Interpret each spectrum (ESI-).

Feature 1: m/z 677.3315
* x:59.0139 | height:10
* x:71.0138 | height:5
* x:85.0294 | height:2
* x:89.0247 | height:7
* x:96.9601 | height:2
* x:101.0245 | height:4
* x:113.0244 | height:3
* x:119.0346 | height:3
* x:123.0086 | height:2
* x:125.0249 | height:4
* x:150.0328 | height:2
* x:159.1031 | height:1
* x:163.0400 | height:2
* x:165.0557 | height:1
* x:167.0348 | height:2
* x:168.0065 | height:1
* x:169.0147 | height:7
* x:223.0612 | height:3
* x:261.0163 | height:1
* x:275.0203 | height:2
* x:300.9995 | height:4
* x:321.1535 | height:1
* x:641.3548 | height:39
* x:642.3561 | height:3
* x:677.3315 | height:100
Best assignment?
Mass differences fit HCl to 641.3548. Low-mass fragments fit 125.0249 C6H5O3-, 113.0244 C5H5O3-, 101.0245 C4H5O3-, 89.0247 C3H5O3-, 71.0138 C3H3O2-, 59.0139 C2H3O2-. No formula scored well. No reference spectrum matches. Energy setting: 27.5.

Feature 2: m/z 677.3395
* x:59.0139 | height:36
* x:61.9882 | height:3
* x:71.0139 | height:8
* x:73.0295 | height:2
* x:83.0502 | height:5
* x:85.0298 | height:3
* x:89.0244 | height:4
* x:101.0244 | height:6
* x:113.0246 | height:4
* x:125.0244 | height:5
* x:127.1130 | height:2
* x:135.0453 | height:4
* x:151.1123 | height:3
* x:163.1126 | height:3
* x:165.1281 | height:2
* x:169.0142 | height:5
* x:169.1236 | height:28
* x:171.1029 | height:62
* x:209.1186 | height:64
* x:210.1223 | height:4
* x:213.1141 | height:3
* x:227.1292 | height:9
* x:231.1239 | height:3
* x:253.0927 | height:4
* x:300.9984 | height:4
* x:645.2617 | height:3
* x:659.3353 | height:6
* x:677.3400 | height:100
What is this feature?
Ion C32H53O15-, likely [M-H]- of C32H54O15; structure open. Energy setting: 27.5.
Peaks:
  59.0139 C2H3O2-
  71.0139 C3H3O2-
  83.0502 C5H7O-
  85.0298 C4H5O2-
  89.0244 C3H5O3-
  101.0244 C4H5O3-
  113.0246 C5H5O3-
  125.0244 C6H5O3-
  135.0453 C8H7O2-
  151.1123 C10H15O-
  163.1126 C11H15O-
  169.0142 C7H5O5-
  169.1236 C10H17O2-
  171.1029 C9H15O3-
  209.1186 C12H17O3-
  213.1141 C11H17O4-
  227.1292 C12H19O4-
  231.1239 C11H19O5-
  253.0927 C9H17O8-
  677.3400 C32H53O15- (precursor)

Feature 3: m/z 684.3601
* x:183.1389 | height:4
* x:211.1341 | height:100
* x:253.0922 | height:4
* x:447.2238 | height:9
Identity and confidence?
Formula candidates: C34H54NO13- (score 0.83, explains 91%). Assuming C34H54NO13-: peaks explained: 447.2238 C21H35O10-, 211.1341 C12H19O3-, 183.1389 C11H19O2-. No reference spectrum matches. Energy setting: 27.5.

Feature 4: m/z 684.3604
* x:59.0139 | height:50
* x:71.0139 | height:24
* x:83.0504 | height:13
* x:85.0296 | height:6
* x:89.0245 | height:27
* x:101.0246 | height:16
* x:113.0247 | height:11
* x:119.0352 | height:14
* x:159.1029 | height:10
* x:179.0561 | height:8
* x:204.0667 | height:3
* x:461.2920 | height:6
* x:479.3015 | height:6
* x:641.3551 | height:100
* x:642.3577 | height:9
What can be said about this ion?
Ion C34H54NO13-, likely [M-H]- of C34H55NO13; structure open. Energy setting: 27.5.
Peaks:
  59.0139 C2H3O2-
  71.0139 C3H3O2-
  83.0504 C5H7O-
  85.0296 C4H5O2-
  89.0245 C3H5O3-
  101.0246 C4H5O3-
  113.0247 C5H5O3-
  119.0352 C4H7O4-
  159.1029 C8H15O3-
  179.0561 C6H11O6-
  461.2920 C27H41O6-
  479.3015 C27H43O7-
  641.3551 C33H53O12- (HNCO lost)

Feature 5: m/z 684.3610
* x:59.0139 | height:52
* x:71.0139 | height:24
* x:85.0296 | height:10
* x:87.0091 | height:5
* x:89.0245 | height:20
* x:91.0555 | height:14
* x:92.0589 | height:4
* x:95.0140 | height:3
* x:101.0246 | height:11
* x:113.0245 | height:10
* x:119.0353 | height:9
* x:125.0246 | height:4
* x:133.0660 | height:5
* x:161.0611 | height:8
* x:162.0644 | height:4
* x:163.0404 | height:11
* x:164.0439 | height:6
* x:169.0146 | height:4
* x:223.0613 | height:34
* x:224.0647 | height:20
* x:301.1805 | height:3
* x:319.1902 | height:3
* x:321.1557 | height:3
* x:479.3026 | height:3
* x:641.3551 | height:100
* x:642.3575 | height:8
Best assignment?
Ion C34H54NO13-, likely [M-H]- of C34H55NO13; structure open. Energy setting: 27.5.
Peaks:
  59.0139 C2H3O2-
  71.0139 C3H3O2-
  85.0296 C4H5O2-
  87.0091 C3H3O3-
  89.0245 C3H5O3-
  91.0555 C7H7-
  101.0246 C4H5O3-
  113.0245 C5H5O3-
  119.0353 C4H7O4-
  125.0246 C6H5O3-
  133.0660 C9H9O-
  161.0611 C10H9O2-
  163.0404 C9H7O3-
  169.0146 C7H5O5-
  223.0613 C11H11O5-
  641.3551 C33H53O12- (HNCO lost)

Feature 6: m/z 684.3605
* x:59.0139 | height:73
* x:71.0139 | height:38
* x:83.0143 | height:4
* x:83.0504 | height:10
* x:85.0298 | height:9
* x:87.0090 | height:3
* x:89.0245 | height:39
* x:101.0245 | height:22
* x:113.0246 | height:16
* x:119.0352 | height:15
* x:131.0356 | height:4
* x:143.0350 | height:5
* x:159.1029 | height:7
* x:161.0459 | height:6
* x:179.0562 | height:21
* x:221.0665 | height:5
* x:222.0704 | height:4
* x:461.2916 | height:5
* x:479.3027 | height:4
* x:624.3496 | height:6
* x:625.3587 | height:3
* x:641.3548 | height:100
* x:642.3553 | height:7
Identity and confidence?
Ion C34H54NO13-, likely [M-H]- of C34H55NO13; structure open. Energy setting: 27.5.
Peaks:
  59.0139 C2H3O2-
  71.0139 C3H3O2-
  83.0504 C5H7O-
  85.0298 C4H5O2-
  89.0245 C3H5O3-
  101.0245 C4H5O3-
  113.0246 C5H5O3-
  119.0352 C4H7O4-
  143.0350 C6H7O4-
  159.1029 C8H15O3-
  161.0459 C6H9O5-
  179.0562 C6H11O6-
  221.0665 C8H13O7-
  461.2916 C27H41O6-
  479.3027 C27H43O7-
  641.3548 C33H53O12- (HNCO lost)

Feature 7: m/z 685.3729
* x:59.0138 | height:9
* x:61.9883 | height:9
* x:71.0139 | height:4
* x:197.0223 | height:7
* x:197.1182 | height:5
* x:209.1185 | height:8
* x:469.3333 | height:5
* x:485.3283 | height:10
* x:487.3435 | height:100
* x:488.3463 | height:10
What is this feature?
Likely CC1(C)CCC2(C(=O)OC3OC(CO)C(O)C(O)C3O)CCC3(C)C(=CCC4C5(C)CC(O)C(O)C(C)(C)C5CCC43C)C2C1O or a close isomer (C36H58O10, [M+Cl]-). Class: Prenol lipids. Energy setting: 27.5.
Peaks:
  59.0138 C2H3O2-
  197.0223 C6H10ClO5-
  197.1182 C11H17O3-
  209.1185 C12H17O3-
  469.3333 C30H45O4-
  485.3283 C30H45O5-
  487.3435 C30H47O5-
Chance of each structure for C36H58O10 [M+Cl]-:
  Rosamultin, CC1CCC2(C(=O)OC3OC(CO)C(O)C(O)C3O)CCC3(C)C(=CCC4C5(C)CC(O)C(O)C(C)(C)C5CCC43C)C2C1(C)O: 28%
  Pedunculoside, CC1CCC2(C(=O)OC3OC(CO)C(O)C(O)C3O)CCC3(C)C(=CCC4C5(C)CCC(O)C(C)(CO)C5CCC43C)C2C1(C)O: 14%
  CC1(C)CCC2(C(=O)OC3OC(CO)C(O)C(O)C3O)CCC3(C)C(=CCC4C5(C)CC(O)C(O)C(C)(C)C5CCC43C)C2C1O: 4%
  CC1(C)CCC2(C(=O)OC3OC(CO)C(O)C(O)C3O)CCC3(C)C(=CCC4C5(C)CCC(O)C(C)(CO)C5CCC43C)C2C1O: 3%
  none of these: 51%

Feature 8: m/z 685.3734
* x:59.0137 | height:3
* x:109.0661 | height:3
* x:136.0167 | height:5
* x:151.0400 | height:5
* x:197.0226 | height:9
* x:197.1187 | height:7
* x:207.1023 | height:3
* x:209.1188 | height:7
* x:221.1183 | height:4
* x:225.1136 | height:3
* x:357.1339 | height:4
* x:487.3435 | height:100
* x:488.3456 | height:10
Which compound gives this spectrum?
Likely CC1(C)CCC2(C(=O)OC3OC(CO)C(O)C(O)C3O)CCC3(C)C(=CCC4C5(C)CC(O)C(O)C(C)(C)C5CCC43C)C2C1O or a close isomer (C36H58O10, [M+Cl]-). Energy setting: 27.5.
Peaks:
  151.0400 C8H7O3-
  197.0226 C6H10ClO5-
  197.1187 C11H17O3-
  209.1188 C12H17O3-
  221.1183 C13H17O3-
  487.3435 C30H47O5-
Chance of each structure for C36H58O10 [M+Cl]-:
  Rosamultin, CC1CCC2(C(=O)OC3OC(CO)C(O)C(O)C3O)CCC3(C)C(=CCC4C5(C)CC(O)C(O)C(C)(C)C5CCC43C)C2C1(C)O: 28%
  Pedunculoside, CC1CCC2(C(=O)OC3OC(CO)C(O)C(O)C3O)CCC3(C)C(=CCC4C5(C)CCC(O)C(C)(CO)C5CCC43C)C2C1(C)O: 14%
  CC1(C)CCC2(C(=O)OC3OC(CO)C(O)C(O)C3O)CCC3(C)C(=CCC4C5(C)CC(O)C(O)C(C)(C)C5CCC43C)C2C1O: 4%
  CC1(C)CCC2(C(=O)OC3OC(CO)C(O)C(O)C3O)CCC3(C)C(=CCC4C5(C)CCC(O)C(C)(CO)C5CCC43C)C2C1O: 3%
  none of these: 51%

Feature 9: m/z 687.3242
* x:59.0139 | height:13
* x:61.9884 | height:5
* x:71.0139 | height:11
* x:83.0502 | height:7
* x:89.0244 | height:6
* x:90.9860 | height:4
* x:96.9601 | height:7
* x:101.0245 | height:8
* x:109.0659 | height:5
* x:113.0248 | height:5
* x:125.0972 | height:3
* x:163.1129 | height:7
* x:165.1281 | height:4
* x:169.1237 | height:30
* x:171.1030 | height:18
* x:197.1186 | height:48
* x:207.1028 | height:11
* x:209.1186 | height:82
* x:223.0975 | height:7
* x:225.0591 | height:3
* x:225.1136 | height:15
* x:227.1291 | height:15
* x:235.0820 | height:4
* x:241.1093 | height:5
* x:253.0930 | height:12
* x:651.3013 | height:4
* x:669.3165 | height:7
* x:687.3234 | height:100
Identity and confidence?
Ion C33H51O15-, likely [M-H]- of C33H52O15; structure open. Energy setting: 27.5.
Peaks:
  59.0139 C2H3O2-
  71.0139 C3H3O2-
  83.0502 C5H7O-
  89.0244 C3H5O3-
  101.0245 C4H5O3-
  109.0659 C7H9O-
  113.0248 C5H5O3-
  125.0972 C8H13O-
  163.1129 C11H15O-
  165.1281 C11H17O-
  169.1237 C10H17O2-
  171.1030 C9H15O3-
  197.1186 C11H17O3-
  207.1028 C12H15O3-
  209.1186 C12H17O3-
  223.0975 C12H15O4-
  225.1136 C12H17O4-
  227.1291 C12H19O4-
  235.0820 C9H15O7-
  241.1093 C12H17O5-
  253.0930 C9H17O8-
  651.3013 C33H47O13- (2 H2O lost)
  687.3234 C33H51O15- (precursor)

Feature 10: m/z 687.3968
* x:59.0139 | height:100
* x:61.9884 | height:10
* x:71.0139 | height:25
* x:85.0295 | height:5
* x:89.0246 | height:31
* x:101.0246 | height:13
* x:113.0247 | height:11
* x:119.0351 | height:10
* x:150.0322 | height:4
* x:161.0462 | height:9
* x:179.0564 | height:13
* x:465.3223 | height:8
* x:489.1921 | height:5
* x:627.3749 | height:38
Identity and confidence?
Best ion formula, uncertain: C35H59O13-. Energy setting: 27.5.
Peaks:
  59.0139 C2H3O2-
  71.0139 C3H3O2-
  85.0295 C4H5O2-
  89.0246 C3H5O3-
  101.0246 C4H5O3-
  113.0247 C5H5O3-
  119.0351 C4H7O4-
  161.0462 C6H9O5-
  179.0564 C6H11O6-
  465.3223 C27H45O6-
  627.3749 C33H55O11- (C2H4O2 lost)

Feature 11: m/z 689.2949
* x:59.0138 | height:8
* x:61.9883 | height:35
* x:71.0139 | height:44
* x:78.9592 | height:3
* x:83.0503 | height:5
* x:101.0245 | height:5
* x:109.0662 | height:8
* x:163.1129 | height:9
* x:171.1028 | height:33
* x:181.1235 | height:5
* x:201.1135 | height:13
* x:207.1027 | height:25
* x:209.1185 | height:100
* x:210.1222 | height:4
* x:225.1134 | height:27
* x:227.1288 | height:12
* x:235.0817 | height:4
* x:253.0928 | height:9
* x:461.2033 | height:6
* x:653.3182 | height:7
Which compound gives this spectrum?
Low-mass fragments fit 171.1028 C9H15O3-, 163.1129 C11H15O-, 109.0662 C7H9O-, 101.0245 C4H5O3-, 71.0139 C3H3O2-, 59.0138 C2H3O2-. No formula scored well. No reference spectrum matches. Energy setting: 27.5.

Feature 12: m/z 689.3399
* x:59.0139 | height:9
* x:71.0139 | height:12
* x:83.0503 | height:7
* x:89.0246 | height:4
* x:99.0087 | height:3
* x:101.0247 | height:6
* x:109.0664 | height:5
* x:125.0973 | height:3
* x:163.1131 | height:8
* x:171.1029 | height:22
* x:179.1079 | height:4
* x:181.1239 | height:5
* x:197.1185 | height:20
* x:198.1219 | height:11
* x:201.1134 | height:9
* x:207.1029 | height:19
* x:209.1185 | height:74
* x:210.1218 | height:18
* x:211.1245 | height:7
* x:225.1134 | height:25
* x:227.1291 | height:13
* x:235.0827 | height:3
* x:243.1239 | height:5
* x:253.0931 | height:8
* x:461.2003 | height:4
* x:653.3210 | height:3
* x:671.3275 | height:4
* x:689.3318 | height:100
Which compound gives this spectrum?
Low-mass fragments fit 171.1029 C9H15O3-, 163.1131 C11H15O-, 109.0664 C7H9O-, 101.0247 C4H5O3-, 89.0246 C3H5O3-, 83.0503 C5H7O-, 71.0139 C3H3O2-, 59.0139 C2H3O2-. No formula scored well. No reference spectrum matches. Energy setting: 27.5.

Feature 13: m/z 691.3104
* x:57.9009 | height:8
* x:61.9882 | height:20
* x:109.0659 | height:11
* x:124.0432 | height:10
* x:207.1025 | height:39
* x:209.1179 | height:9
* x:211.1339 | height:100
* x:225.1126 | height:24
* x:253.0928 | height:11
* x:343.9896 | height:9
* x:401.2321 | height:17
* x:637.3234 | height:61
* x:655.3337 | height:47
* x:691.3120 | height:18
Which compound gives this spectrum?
Mass differences fit HCl to 655.3337. Low-mass fragments fit 109.0659 C7H9O-. No formula scored well. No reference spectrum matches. Energy setting: 27.5.

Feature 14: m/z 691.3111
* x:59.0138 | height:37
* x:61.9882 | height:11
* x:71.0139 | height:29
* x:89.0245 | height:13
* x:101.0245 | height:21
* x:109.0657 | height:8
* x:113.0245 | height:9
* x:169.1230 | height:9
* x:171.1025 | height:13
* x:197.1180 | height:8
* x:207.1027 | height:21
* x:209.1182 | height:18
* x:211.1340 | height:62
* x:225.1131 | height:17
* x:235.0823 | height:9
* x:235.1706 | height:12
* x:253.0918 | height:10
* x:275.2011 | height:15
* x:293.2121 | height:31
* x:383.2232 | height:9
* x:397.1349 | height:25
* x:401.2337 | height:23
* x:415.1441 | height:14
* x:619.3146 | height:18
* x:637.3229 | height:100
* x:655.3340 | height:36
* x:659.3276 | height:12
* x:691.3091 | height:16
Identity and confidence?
Mass differences fit HCl to 655.3340. Low-mass fragments fit 113.0245 C5H5O3-, 101.0245 C4H5O3-, 89.0245 C3H5O3-, 71.0139 C3H3O2-, 59.0138 C2H3O2-. No formula scored well. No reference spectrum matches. Energy setting: 27.5.

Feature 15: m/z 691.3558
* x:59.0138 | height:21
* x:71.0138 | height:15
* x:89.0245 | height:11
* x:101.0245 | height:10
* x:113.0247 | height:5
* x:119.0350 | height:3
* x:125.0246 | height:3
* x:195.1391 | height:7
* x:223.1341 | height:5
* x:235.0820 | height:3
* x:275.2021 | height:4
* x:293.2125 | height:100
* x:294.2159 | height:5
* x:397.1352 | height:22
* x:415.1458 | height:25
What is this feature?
Best ion formula, uncertain: C33H55O15-. Energy setting: 27.5.
Peaks:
  59.0138 C2H3O2-
  71.0138 C3H3O2-
  89.0245 C3H5O3-
  101.0245 C4H5O3-
  113.0247 C5H5O3-
  195.1391 C12H19O2-
  223.1341 C13H19O3-
  275.2021 C18H27O2-
  293.2125 C18H29O3-
  397.1352 C15H25O12-
  415.1458 C15H27O13-

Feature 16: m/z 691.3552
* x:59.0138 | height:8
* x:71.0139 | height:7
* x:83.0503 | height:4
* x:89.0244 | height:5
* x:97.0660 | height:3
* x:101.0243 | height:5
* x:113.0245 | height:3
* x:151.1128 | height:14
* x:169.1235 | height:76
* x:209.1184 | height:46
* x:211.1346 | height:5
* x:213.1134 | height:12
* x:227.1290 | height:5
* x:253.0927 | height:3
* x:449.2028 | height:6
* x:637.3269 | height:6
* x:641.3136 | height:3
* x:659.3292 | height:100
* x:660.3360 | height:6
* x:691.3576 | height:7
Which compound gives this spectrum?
A weak lead: MGDG 24:3;O5, C33H56O15, [M-H]-. Energy setting: 27.5.
Peaks:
  59.0138 C2H3O2-
  71.0139 C3H3O2-
  89.0244 C3H5O3-
  101.0243 C4H5O3-
  151.1128 C10H15O-
  169.1235 C10H17O2-
  209.1184 C12H17O3-
  211.1346 C12H19O3-
  213.1134 C11H17O4-
  227.1290 C12H19O4-
  449.2028 C20H33O11-
  659.3292 C32H51O14- (CH4O lost)
  691.3576 C33H55O15- (precursor)

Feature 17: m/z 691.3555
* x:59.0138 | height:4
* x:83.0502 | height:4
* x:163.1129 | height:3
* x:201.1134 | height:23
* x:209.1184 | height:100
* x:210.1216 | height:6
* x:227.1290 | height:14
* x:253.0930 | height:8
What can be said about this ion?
Best ion formula, uncertain: C33H55O15-. Energy setting: 27.5.
Peaks:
  201.1134 C10H17O4-
  209.1184 C12H17O3-
  227.1290 C12H19O4-
  253.0930 C9H17O8-

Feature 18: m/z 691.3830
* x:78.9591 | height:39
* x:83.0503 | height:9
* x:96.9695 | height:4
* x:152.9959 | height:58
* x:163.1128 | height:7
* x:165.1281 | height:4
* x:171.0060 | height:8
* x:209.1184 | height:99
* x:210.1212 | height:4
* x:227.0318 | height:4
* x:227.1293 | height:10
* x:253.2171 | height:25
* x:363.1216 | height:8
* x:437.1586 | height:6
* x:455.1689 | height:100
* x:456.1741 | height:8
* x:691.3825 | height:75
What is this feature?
Best ion formula, uncertain: C34H60O12P-. Energy setting: 27.5.
Peaks:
  78.9591 O3P-
  83.0503 C5H7O-
  152.9959 C3H6O5P-
  163.1128 C11H15O-
  165.1281 C11H17O-
  171.0060 C3H8O6P-
  209.1184 C12H17O3-
  227.1293 C12H19O4-
  253.2171 C16H29O2-
  363.1216 C15H24O8P-
  437.1586 C18H30O10P-
  455.1689 C18H32O11P-
  691.3825 C34H60O12P- (precursor)

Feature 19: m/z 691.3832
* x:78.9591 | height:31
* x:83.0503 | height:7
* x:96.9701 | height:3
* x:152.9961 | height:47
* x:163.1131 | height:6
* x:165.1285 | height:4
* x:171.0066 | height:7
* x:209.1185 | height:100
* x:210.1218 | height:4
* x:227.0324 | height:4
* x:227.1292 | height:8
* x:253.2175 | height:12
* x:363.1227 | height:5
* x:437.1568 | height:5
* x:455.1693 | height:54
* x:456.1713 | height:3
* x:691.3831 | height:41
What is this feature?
Best ion formula, uncertain: C34H60O12P-. Energy setting: 27.5.
Peaks:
  78.9591 O3P-
  83.0503 C5H7O-
  152.9961 C3H6O5P-
  163.1131 C11H15O-
  171.0066 C3H8O6P-
  209.1185 C12H17O3-
  227.0324 C6H12O7P-
  227.1292 C12H19O4-
  253.2175 C16H29O2-
  363.1227 C15H24O8P-
  455.1693 C18H32O11P-
  691.3831 C34H60O12P- (precursor)

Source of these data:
Study organism: Stachyurus yunnanensis
Instrument: Q Exactive
Project: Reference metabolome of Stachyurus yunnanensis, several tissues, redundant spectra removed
